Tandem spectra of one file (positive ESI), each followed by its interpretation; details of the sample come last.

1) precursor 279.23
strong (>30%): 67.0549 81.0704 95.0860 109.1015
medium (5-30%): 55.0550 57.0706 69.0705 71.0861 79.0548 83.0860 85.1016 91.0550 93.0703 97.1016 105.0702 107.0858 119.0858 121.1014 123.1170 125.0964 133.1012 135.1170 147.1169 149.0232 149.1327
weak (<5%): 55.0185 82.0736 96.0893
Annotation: Small ions: 147.1169 C11H15+, 133.1012 C10H13+, 123.1170 C9H15+, 97.1016 C7H13+, 85.1016 C6H13+, 83.0860 C6H11+, 79.0548 C6H7+, 71.0861 C5H11+, 69.0705 C5H9+, 67.0549 C5H7+. Retention time: 6.2 min.

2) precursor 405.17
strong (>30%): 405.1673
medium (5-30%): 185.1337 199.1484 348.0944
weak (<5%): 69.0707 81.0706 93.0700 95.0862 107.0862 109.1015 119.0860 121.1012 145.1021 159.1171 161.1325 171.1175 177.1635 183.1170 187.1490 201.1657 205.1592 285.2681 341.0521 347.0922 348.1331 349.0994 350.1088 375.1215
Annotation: Small ions: 171.1175 C13H15+, 159.1171 C12H15+, 119.0860 C9H11+, 109.1015 C8H13+, 107.0862 C8H11+, 95.0862 C7H11+, 81.0706 C6H9+. Retention time: 6.1 min.

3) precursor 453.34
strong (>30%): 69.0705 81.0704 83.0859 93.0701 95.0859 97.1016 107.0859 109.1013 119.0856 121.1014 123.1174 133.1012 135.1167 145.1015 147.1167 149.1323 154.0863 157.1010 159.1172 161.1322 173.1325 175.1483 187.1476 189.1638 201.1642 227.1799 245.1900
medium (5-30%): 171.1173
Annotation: Small ions: 173.1325 C13H17+, 171.1173 C13H15+, 159.1172 C12H15+, 157.1010 C12H13+, 154.0863 C8H12NO2+, 149.1323 C11H17+, 147.1167 C11H15+, 145.1015 C11H13+, 135.1167 C10H15+, 133.1012 C10H13+, 123.1174 C9H15+, 119.0856 C9H11+, 109.1013 C8H13+, 107.0859 C8H11+, 97.1016 C7H13+, 95.0859 C7H11+, 93.0701 C7H9+, 83.0859 C6H11+, 81.0704 C6H9+, 69.0705 C5H9+. Retention time: 6.2 min.

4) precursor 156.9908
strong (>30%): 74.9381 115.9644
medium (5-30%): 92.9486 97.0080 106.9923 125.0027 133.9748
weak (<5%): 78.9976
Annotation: Reads as inorganic or metal-containing ion. This scan alone may not settle the call. Retention time: 6.1 min.

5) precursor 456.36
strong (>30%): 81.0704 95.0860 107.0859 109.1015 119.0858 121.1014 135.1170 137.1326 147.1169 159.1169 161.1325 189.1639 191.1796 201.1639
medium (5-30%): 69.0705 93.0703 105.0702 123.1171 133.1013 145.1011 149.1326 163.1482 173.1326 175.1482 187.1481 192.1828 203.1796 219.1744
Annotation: Small ions: 173.1326 C13H17+, 163.1482 C12H19+, 161.1325 C12H17+, 159.1169 C12H15+, 149.1326 C11H17+, 147.1169 C11H15+, 145.1011 C11H13+, 137.1326 C10H17+, 135.1170 C10H15+, 133.1013 C10H13+, 123.1171 C9H15+, 119.0858 C9H11+, 109.1015 C8H13+, 107.0859 C8H11+, 105.0702 C8H9+, 95.0860 C7H11+, 93.0703 C7H9+, 81.0704 C6H9+, 69.0705 C5H9+. Retention time: 6.1 min.

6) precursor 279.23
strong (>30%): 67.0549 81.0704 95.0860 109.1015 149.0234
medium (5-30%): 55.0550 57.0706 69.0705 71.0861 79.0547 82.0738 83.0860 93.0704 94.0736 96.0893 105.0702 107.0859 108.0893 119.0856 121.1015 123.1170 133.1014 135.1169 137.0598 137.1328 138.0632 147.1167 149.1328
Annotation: Small ions: 147.1167 C11H15+, 135.1169 C10H15+, 119.0856 C9H11+, 83.0860 C6H11+, 79.0547 C6H7+, 71.0861 C5H11+, 69.0705 C5H9+, 67.0549 C5H7+. Retention time: 6.1 min.

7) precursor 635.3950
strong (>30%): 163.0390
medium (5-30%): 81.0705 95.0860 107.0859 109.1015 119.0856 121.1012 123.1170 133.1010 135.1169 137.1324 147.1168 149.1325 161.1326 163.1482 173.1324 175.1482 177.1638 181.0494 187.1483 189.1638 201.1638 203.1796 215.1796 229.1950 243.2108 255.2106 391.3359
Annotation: Small ions: 173.1324 C13H17+, 163.1482 C12H19+, 161.1326 C12H17+, 149.1325 C11H17+, 147.1168 C11H15+, 137.1324 C10H17+, 135.1169 C10H15+, 133.1010 C10H13+, 123.1170 C9H15+, 119.0856 C9H11+, 109.1015 C8H13+, 107.0859 C8H11+, 95.0860 C7H11+, 81.0705 C6H9+. Retention time: 6.1 min.

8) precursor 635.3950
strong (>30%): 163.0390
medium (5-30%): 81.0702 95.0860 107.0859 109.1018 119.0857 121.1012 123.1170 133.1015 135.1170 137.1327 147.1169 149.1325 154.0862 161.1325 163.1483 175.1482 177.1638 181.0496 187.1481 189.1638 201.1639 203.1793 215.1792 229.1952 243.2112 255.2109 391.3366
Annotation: Small ions: 163.1483 C12H19+, 161.1325 C12H17+, 154.0862 C8H12NO2+, 149.1325 C11H17+, 147.1169 C11H15+, 137.1327 C10H17+, 135.1170 C10H15+, 133.1015 C10H13+, 123.1170 C9H15+, 119.0857 C9H11+, 109.1018 C8H13+, 107.0859 C8H11+, 95.0860 C7H11+, 81.0702 C6H9+. Retention time: 6.2 min.

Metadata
Species: Euphorbiaceae
Acquired on: Q-Exactive Plus
Preparation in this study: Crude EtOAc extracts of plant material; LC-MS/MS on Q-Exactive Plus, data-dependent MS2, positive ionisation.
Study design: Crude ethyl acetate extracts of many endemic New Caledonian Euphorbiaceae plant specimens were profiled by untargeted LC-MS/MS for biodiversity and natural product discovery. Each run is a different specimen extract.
Method: Q-Exactive Plus, ddMS2, positive mode
Setting: New Caledonia
Extract: ethyl acetate
Material: plant crude extract
Dataset: New Caledonian Euphorbiaceae part2
